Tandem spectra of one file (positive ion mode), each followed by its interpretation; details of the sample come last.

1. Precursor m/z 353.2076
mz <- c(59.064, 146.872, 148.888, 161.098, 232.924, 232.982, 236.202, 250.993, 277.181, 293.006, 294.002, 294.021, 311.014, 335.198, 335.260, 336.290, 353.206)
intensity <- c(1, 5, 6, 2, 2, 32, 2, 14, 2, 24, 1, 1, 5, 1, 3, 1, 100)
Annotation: Best ion formula, uncertain: C18H34KO4+. Another ion of the same compound would help confirm this. Retention time: 0.9 min.

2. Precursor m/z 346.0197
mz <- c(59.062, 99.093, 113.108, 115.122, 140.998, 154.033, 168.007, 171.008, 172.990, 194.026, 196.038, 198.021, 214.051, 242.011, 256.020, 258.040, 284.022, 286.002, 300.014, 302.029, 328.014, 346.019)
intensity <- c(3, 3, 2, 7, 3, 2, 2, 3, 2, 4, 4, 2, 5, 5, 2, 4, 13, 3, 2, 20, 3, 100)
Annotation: Likely metal adduct ion. (p = 0.65). Retention time: 0.9 min.

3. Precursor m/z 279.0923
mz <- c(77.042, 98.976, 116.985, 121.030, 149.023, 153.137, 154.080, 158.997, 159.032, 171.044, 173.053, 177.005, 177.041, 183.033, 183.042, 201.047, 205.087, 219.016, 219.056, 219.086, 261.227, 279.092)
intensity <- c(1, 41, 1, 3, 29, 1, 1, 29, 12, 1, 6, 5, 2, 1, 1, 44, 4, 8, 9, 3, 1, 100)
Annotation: [M+H]+ of C18H15OP: Triphenylphosphine oxide, O=P(c1ccccc1)(c1ccccc1)c1ccccc1, or an isomer much like it. Retention time: 1.0 min.

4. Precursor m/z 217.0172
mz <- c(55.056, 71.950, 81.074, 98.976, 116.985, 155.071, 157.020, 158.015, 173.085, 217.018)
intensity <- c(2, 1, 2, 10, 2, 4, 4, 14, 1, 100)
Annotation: Probably not a sample metabolite as such: iron adduct ion, FeC10H11NO+. (p = 0.55). Retention time: 1.0 min.

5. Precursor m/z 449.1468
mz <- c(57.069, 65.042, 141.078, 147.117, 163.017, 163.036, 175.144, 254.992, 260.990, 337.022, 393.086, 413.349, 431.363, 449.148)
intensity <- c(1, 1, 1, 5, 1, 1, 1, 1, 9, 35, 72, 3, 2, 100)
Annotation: Best ion formula, uncertain: C19H31O8P2+. A better scan would help confirm this. (p = 0.71). Retention time: 1.0 min.
Possible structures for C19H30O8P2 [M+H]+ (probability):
CC(C)(C)c1ccc(OP2(=O)OCC3(COP(=O)(O)OC3)CO2)c(C(C)(C)C)c1 0.32
not listed 0.68
Peak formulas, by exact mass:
147.117: C11H15+
337.022: C11H15O8P2+
393.086: C15H23O8P2+
449.148: C19H31O8P2+ (precursor)

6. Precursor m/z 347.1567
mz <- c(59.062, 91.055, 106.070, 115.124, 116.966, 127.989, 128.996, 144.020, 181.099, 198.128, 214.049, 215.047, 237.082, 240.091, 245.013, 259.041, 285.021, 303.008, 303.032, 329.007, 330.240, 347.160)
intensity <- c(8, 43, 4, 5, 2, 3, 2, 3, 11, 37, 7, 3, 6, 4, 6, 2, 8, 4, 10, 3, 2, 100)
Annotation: Best ion formula, uncertain: C22H23N2S+. (p = 0.59). Retention time: 1.0 min.
Possible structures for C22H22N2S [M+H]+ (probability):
1,1,3-tribenzylthiourea, S=C(NCc1ccccc1)N(Cc1ccccc1)Cc1ccccc1 0.16
1,1-dibenzyl-3-(3-methylphenyl)thiourea, Cc1cccc(NC(=S)N(Cc2ccccc2)Cc2ccccc2)c1 0.12
not listed 0.72
Peak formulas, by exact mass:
91.055: C7H7+
115.124: C6H15N2+
198.128: C14H16N+
347.160: C22H23N2S+ (precursor)

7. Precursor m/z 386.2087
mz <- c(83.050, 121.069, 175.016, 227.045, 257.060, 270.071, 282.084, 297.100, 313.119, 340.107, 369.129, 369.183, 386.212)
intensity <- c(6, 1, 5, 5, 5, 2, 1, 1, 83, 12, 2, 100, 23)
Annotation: Best ion formula, uncertain: C19H33NO5P+. (p = 0.57). Retention time: 0.9 min.
Peak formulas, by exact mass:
83.050: C5H7O+
175.016: C6H8O4P+
227.045: C10H12O4P+
313.119: C15H22O5P+
369.183: C19H30O5P+
386.212: C19H33NO5P+ (precursor)

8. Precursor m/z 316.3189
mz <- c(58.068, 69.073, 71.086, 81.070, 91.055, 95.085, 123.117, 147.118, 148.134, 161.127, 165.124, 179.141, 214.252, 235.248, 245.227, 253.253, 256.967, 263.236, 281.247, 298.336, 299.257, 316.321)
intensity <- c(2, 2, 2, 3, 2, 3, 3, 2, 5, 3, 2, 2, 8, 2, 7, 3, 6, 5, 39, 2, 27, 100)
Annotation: Small ions: 81.070 C6H9+. Retention time: 1.0 min.

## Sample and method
Sample origin: Homo sapiens
This injection: material: fasted plasma; method: positive mode QTOF; clinical group: healthy control
Dataset: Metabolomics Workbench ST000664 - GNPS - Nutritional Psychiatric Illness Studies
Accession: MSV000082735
